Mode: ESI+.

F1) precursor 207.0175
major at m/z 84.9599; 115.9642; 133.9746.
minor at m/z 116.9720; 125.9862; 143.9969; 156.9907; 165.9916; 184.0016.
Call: Reads as inorganic or metal-containing ion. Confidence 0.80. tR 389 s.

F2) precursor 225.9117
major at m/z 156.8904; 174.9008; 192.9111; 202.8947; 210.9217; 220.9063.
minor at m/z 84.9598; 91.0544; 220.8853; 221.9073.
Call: Reads as inorganic or metal-containing ion. Confidence 0.80. tR 390 s.

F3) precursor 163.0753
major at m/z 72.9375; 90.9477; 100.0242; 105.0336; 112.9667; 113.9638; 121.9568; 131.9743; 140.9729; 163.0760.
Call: The ion is C10H11O2+. Much of the strong signal is not assigned to this ion. tR 392 s.

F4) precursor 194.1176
major at m/z 58.0656 [C3H8N+]; 135.0441 [C8H7O2+ loss of C3H9N]; 194.1177 [C11H16NO2+ (precursor)].
minor at m/z 71.9523; 107.0492 [C7H7O+ loss of C4H9NO]; 111.9685; 112.9669; 112.9785; 136.0475; 148.9772.
Call: [M]+ of C11H16NO2; best candidate, uncertain: (4-carboxyphenyl)methyl-trimethylazanium, C[N+](C)(C)Cc1ccc(C(=O)O)cc1. Confidence 0.53. tR 394 s.
Ranked candidates for C11H16NO2 [M]+: 0.53 (4-carboxyphenyl)methyl-trimethylazanium, C[N+](C)(C)Cc1ccc(C(=O)O)cc1; 0.47 not listed

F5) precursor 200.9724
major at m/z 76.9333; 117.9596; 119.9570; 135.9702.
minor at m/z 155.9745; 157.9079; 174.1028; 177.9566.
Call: Reads as inorganic or metal-containing ion. Confidence 0.80. tR 395 s.

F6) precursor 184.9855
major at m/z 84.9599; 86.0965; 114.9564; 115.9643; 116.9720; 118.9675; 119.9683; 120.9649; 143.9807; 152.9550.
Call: Reads as inorganic or metal-containing ion. Confidence 0.80. tR 396 s.

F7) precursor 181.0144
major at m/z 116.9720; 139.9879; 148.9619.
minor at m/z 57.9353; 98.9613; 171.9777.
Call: Reads as inorganic or metal-containing ion. Confidence 0.80. tR 400 s.

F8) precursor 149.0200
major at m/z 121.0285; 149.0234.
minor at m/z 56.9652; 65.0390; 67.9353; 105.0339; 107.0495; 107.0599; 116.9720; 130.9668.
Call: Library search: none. No formula scored well. tR 402 s.

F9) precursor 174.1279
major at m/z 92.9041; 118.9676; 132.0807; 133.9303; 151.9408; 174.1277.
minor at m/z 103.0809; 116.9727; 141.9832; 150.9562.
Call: Tentative composition C12H16N+. A better scan would help confirm this. Much of the strong signal is not assigned to this ion. tR 404 s.

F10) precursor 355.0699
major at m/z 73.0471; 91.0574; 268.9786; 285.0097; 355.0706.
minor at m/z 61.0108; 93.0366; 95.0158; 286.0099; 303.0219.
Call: Reads as siloxane background ion. Confidence 0.95. tR 406 s.

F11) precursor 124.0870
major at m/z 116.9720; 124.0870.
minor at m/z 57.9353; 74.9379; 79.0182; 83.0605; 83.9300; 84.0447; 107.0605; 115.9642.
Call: The ion is C6H10N3+. tR 407 s.

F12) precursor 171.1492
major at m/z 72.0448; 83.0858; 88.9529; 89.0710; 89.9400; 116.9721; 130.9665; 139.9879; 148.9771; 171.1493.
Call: Tentatively 3-Cyclohexyl-1,1-dimethylurea, CN(C)C(=O)NC1CCCCC1 or a related isomer (C9H18N2O, [M+H]+). tR 409 s.

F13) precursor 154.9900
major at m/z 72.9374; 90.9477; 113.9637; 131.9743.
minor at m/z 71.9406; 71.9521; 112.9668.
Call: Reads as inorganic or metal-containing ion. Confidence 0.80. tR 409 s.

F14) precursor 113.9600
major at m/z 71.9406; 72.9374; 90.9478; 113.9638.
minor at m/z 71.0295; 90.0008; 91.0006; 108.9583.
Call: Reads as inorganic or metal-containing ion. Confidence 0.80. tR 410 s.

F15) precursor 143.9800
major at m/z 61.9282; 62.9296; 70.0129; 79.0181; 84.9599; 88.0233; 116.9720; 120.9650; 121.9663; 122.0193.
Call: Reads as inorganic or metal-containing ion. Confidence 0.80. tR 411 s.

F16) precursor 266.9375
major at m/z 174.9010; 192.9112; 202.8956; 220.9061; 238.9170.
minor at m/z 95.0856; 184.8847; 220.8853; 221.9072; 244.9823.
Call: Reads as inorganic or metal-containing ion. Confidence 0.80. tR 411 s.

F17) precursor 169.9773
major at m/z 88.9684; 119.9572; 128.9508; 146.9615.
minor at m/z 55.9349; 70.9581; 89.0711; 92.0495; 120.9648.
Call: Reads as inorganic or metal-containing ion. Confidence 0.80. tR 412 s.

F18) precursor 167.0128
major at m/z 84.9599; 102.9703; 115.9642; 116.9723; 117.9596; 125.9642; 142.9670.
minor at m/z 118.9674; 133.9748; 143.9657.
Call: Reads as inorganic or metal-containing ion. Confidence 0.80. tR 413 s.

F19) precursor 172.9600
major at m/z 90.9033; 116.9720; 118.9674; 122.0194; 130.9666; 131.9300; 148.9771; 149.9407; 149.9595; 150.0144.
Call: Reads as inorganic or metal-containing ion. Confidence 0.80. tR 413 s.

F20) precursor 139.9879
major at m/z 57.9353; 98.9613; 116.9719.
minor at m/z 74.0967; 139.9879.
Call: Reads as inorganic or metal-containing ion. A better scan would help confirm this. Confidence 0.77. tR 414 s.

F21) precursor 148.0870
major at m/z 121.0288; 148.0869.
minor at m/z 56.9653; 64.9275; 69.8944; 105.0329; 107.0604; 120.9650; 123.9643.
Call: The ion is C8H10N3+. A better scan would help confirm this. tR 414 s.

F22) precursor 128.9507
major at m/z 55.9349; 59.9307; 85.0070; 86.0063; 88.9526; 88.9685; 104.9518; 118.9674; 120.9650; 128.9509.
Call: Reads as inorganic or metal-containing ion. Confidence 0.80. tR 415 s.

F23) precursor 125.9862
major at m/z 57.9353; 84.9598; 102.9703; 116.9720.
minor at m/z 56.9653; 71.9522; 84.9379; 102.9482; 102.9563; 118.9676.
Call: Reads as inorganic or metal-containing ion. Confidence 0.80. tR 415 s.

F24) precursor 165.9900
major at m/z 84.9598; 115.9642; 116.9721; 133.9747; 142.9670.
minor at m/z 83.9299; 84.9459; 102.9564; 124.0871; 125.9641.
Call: Reads as inorganic or metal-containing ion. Confidence 0.80. tR 416 s.

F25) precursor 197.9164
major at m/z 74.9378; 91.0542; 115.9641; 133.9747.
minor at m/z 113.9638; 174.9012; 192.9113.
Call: Reads as inorganic or metal-containing ion. Confidence 0.80. tR 417 s.

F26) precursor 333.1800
major at m/z 91.0543 [C7H7+]; 319.1664 [C18H19N6+ loss of CH2]; 333.1820 [C19H21N6+ (precursor)].
minor at m/z 63.9241; 184.8893; 240.2690; 268.8750.
Call: Tentative composition C19H21N6+. A better scan would help confirm this. Confidence 0.84. tR 419 s.

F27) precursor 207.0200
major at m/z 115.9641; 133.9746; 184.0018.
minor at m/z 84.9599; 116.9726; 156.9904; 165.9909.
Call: Reads as inorganic or metal-containing ion. Confidence 0.80. tR 419 s.

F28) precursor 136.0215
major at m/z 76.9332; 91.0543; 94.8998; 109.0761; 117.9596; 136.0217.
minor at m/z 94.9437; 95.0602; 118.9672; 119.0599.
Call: Reads as inorganic or metal-containing ion. A better scan would help confirm this. Confidence 0.78. tR 420 s.

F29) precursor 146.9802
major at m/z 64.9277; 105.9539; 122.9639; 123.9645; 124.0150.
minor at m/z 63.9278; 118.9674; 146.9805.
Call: Reads as inorganic or metal-containing ion. Confidence 0.80. tR 420 s.

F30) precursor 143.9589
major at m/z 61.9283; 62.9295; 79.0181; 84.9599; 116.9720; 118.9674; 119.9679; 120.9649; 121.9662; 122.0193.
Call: Reads as inorganic or metal-containing ion. Confidence 0.80. tR 423 s.

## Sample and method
Acquired on: Q Exactive
Run type: blank
Dataset: ABX 3D Mouse Plates 22-28
Tags: 3DMouse
